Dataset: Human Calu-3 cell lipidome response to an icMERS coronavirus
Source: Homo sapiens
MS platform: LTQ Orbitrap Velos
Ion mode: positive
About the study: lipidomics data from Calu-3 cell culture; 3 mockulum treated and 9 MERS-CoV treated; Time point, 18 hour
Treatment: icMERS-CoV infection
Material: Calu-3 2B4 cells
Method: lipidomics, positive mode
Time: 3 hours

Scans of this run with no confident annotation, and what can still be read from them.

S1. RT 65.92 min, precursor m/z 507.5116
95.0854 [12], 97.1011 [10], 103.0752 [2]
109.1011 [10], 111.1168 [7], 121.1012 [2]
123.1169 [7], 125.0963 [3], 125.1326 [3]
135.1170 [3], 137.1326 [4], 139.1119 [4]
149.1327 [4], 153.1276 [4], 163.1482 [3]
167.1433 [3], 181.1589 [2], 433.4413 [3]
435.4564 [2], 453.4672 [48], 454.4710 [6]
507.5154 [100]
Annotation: Ion formula probably C34H67O2+. Estimated probability 0.52.
Peak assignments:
- 507.5154 C34H67O2+ precursor
- 453.4672 C30H61O2+ (C4H6 lost)
- 435.4564 C30H59O+ (C4H8O lost)
- 433.4413 C30H57O+ (C4H10O lost)
- 181.1589 C12H21O+
- 167.1433 C11H19O+
- 163.1482 C12H19+
- 153.1276 C10H17O+
- 149.1327 C11H17+
- 139.1119 C9H15O+
- 137.1326 C10H17+
- 135.1170 C10H15+
- 125.1326 C9H17+
- 125.0963 C8H13O+
- 123.1169 C9H15+
- 121.1012 C9H13+
- 111.1168 C8H15+
- 109.1011 C8H13+
- 103.0752 C5H11O2+
- 97.1011 C7H13+
- 95.0854 C7H11+

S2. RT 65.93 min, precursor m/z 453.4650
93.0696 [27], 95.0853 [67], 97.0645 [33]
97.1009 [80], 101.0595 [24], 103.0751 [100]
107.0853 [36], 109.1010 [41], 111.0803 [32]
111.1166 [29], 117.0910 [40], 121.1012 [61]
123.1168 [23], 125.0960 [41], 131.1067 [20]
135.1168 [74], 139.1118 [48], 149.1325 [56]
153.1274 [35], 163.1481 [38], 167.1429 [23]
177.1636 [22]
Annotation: Ion formula probably C30H61O2+. Class: Fatty Acyls. Estimated probability 0.81.
Peak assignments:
- 177.1636 C13H21+
- 167.1429 C11H19O+
- 163.1481 C12H19+
- 153.1274 C10H17O+
- 149.1325 C11H17+
- 139.1118 C9H15O+
- 135.1168 C10H15+
- 131.1067 C7H15O2+
- 125.0960 C8H13O+
- 123.1168 C9H15+
- 121.1012 C9H13+
- 117.0910 C6H13O2+
- 111.1166 C8H15+
- 111.0803 C7H11O+
- 109.1010 C8H13+
- 107.0853 C8H11+
- 103.0751 C5H11O2+
- 101.0595 C5H9O2+
- 97.1009 C7H13+
- 97.0645 C6H9O+
- 95.0853 C7H11+
- 93.0696 C7H9+

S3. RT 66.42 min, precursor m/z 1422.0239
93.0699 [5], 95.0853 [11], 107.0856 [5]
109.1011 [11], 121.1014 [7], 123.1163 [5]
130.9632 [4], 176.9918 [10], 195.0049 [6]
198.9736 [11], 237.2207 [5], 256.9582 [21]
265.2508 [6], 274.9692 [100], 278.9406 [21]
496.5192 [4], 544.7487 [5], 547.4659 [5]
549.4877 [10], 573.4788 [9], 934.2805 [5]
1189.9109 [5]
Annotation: Small ions: 123.1163 C9H15+, 121.1014 C9H13+, 109.1011 C8H13+, 95.0853 C7H11+. No formula scored well. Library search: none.
